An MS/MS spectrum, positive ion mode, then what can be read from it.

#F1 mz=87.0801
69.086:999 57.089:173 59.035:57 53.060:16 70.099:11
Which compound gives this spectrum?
Tentative composition C5H11O+. This scan alone may not settle the call. Much of the strong signal is not assigned to this ion. RT 843 s.

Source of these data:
Sample origin: Homo sapiens
Instrument: LTQ Orbitrap Velos (Thermo Scientific)
Preparation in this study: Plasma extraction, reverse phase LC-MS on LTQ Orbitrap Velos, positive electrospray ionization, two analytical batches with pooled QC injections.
Material: maternal plasma
Title: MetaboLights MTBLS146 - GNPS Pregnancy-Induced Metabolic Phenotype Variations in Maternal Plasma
